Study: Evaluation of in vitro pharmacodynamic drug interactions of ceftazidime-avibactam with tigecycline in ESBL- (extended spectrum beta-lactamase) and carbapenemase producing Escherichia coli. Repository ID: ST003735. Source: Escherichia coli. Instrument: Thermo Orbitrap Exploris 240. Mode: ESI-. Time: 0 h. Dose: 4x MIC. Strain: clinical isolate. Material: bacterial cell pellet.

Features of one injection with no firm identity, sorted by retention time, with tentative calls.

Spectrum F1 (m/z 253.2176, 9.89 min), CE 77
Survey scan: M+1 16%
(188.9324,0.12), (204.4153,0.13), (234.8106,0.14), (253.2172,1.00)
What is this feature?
Composition C16H29O2-; not identified further. This scan alone may not settle the call.

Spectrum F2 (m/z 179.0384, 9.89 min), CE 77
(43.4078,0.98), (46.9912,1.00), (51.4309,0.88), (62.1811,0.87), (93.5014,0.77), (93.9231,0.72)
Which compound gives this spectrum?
Composition C6H11O4S-; not identified further. This scan alone may not settle the call. Some main peaks are unassigned, so the spectrum may be mixed. The spectrum may be mixed.

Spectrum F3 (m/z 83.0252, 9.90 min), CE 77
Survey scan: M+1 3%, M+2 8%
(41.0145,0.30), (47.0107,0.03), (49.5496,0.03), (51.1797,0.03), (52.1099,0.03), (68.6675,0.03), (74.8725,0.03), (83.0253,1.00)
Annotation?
Composition C3H3N2O-; not identified further. This scan alone may not settle the call.
Ranked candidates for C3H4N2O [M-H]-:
1,3-Dihydroimidazol-2-one, O=c1[nH]cc[nH]1: 0.26
4H-1,3-oxazol-5-imine, N=C1CN=CO1: 0.05
Cyanoacetamide, N#CCC(N)=O: 0.04
not listed: 0.65

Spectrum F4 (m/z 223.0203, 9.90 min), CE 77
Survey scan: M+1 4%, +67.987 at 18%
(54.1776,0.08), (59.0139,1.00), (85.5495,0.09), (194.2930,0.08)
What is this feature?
Probably not a sample metabolite as such: salt cluster ion, C6H9O6Na2-. This scan alone may not settle the call.

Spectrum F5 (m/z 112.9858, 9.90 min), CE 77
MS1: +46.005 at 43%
(44.9984,0.24), (66.8450,0.12), (68.9959,1.00) [CF3- (loss of CO2)], (95.1975,0.12), (112.9867,0.15) [C2F3O2- precursor]
Annotation?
Likely Trifluoroacetic acid, O=C(O)C(F)(F)F (C2HF3O2, [M-H]-). Class: Carboxylic acids and derivatives.
Ranked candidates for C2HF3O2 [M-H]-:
Trifluoroacetic acid, O=C(O)C(F)(F)F: 0.81
not listed: 0.19

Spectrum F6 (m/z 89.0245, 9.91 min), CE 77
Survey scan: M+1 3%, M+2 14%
(41.0035,0.11) [C2HO- (loss of CH4O2)], (43.0191,0.38) [C2H3O- (loss of CH2O2)], (44.8826,0.07), (45.7712,0.07), (61.3536,0.06), (89.0246,1.00) [C3H5O3- precursor]
Which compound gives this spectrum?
Composition C3H5O3-; not identified further.

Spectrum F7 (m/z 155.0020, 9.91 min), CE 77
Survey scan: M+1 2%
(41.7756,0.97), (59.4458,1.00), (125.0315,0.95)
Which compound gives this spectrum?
Ion formula probably C3H7O5S-. This scan alone may not settle the call.

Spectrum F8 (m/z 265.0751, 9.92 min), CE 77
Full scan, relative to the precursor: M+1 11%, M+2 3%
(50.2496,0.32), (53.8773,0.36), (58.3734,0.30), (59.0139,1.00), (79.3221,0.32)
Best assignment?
Ion formula probably C10H17O6S-. This scan alone may not settle the call. Some main peaks are unassigned, so the spectrum may be mixed.

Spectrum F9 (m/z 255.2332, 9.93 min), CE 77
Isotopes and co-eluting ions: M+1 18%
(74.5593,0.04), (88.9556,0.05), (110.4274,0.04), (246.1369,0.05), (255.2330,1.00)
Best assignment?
Composition C16H31O2-; not identified further. This scan alone may not settle the call.

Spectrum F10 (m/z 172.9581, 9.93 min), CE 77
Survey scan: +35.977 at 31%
(60.7992,0.07), (76.9699,0.40) [CHO2S- (loss of CH4O3S)], (82.1836,0.07), (103.3652,0.08), (116.4619,0.08), (116.7626,0.09), (129.5276,0.07), (133.6690,0.08), (154.9477,1.00) [C2H3O4S2- (loss of H2O)], (172.9585,0.12) [C2H5O5S2- precursor]
Identity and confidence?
Composition C2H5O5S2-; not identified further. This scan alone may not settle the call.

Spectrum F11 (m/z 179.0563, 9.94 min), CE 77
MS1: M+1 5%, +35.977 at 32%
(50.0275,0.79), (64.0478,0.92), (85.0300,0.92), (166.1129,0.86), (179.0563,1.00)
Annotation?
Composition C6H11O6-; not identified further. Some main peaks are unassigned, so the spectrum may be mixed.

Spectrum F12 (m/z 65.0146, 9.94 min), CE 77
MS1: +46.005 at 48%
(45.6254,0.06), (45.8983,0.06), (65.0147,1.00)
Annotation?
Ion formula probably C3HN2-. This scan alone may not settle the call.

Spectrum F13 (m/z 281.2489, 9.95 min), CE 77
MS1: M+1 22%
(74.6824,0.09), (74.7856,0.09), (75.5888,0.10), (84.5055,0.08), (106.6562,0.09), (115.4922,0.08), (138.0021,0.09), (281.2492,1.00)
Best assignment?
Composition C18H33O2-; not identified further. This scan alone may not settle the call.

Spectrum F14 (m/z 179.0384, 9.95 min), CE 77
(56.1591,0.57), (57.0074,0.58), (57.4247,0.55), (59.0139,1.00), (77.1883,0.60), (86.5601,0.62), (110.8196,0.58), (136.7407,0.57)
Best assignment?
Composition C6H11O4S-; not identified further. This scan alone may not settle the call. Some main peaks are unassigned, so the spectrum may be mixed. The spectrum may be mixed.

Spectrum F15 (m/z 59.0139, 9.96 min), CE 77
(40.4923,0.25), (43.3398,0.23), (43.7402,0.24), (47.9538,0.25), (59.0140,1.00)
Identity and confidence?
Composition C2H3O2-; not identified further. This scan alone may not settle the call.

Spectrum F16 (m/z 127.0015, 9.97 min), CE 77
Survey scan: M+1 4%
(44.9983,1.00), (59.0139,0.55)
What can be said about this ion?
Probably not a sample metabolite as such: salt cluster ion, C3H4O4Na-.

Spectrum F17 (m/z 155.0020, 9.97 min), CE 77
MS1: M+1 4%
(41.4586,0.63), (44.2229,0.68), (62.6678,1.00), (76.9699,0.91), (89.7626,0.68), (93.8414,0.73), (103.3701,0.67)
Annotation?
Ion formula probably C3H7O5S-. This scan alone may not settle the call. Some main peaks are unassigned, so the spectrum may be mixed.

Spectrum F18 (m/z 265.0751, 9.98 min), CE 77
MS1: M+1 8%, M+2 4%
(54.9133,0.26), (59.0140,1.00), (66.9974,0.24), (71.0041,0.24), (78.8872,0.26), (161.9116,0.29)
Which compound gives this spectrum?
Ion formula probably C10H17O6S-. This scan alone may not settle the call. Some main peaks are unassigned, so the spectrum may be mixed.

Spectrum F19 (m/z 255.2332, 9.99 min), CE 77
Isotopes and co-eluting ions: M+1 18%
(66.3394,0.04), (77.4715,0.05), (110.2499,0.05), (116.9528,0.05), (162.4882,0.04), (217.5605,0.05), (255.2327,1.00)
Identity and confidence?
Composition C16H31O2-; not identified further. This scan alone may not settle the call.

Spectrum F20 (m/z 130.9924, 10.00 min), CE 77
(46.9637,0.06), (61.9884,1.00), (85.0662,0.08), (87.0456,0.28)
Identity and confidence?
Reads as inorganic or metal-containing ion. This scan alone may not settle the call.

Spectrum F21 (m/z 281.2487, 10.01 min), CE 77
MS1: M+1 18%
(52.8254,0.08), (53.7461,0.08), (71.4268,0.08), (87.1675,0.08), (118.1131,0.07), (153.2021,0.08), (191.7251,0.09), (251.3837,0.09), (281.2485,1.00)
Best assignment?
Composition C18H33O2-; not identified further. This scan alone may not settle the call.

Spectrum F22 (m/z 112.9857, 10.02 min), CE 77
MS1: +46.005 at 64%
(40.7022,0.11), (44.9658,0.11), (48.6170,0.11), (54.2243,0.11), (68.9960,1.00) [CF3- (loss of CO2)]
Best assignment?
Likely Trifluoroacetic acid, O=C(O)C(F)(F)F (C2HF3O2, [M-H]-). Class: Carboxylic acids and derivatives. This scan alone may not settle the call.
Ranked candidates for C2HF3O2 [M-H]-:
Trifluoroacetic acid, O=C(O)C(F)(F)F: 0.78
not listed: 0.22

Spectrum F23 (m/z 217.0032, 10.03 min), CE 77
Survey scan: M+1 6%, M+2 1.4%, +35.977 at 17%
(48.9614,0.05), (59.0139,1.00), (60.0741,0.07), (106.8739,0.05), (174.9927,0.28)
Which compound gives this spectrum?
Precursor loses C2H2O to 174.9927. Candidate ion formulas, none certain: C4H11O6P2- 0.19.

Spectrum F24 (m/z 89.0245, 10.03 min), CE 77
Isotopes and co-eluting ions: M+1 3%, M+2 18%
(41.6929,0.08), (43.0190,0.34) [C2H3O- (loss of CH2O2)], (45.0158,0.09), (55.1181,0.08), (58.3662,0.09), (89.0246,1.00) [C3H5O3- precursor]
Which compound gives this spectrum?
Composition C3H5O3-; not identified further. This scan alone may not settle the call.

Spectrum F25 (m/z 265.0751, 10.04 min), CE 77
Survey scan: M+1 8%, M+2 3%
(59.0141,1.00) [C2H3O2-], (59.5696,0.21), (139.0832,0.24)
What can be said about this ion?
Composition C10H17O6S-; not identified further. This scan alone may not settle the call.

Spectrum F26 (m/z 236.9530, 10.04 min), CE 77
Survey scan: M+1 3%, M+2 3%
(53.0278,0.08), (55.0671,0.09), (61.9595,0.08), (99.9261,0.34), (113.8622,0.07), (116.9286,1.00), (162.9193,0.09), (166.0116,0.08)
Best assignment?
Reads as inorganic or metal-containing ion. This scan alone may not settle the call.

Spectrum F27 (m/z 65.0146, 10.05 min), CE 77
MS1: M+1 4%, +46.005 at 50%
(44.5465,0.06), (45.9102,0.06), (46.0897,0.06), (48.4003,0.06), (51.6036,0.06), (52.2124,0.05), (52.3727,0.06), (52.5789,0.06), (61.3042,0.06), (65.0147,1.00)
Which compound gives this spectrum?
C3HN2-; most likely C3H2N2 as [M-H]-. No structure assigned.

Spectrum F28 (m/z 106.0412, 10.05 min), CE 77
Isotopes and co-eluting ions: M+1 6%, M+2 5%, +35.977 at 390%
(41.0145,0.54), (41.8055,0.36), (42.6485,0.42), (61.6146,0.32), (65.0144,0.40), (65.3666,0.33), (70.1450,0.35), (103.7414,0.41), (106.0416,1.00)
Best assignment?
C5H4N3-; most likely C5H5N3 as [M-H]-. No structure assigned. Some main peaks are unassigned, so the spectrum may be mixed.

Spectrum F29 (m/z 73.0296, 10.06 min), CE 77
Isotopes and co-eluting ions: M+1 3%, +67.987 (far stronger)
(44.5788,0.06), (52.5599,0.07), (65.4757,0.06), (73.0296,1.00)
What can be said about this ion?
Ion formula probably C3H5O2-. This scan alone may not settle the call.

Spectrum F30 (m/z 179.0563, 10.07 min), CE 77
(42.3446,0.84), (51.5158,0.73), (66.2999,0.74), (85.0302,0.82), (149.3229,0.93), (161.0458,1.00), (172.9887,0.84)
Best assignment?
C6H11O6-; most likely C6H12O6 as [M-H]-. No structure assigned. Some main peaks are unassigned, so the spectrum may be mixed. The spectrum may be mixed.
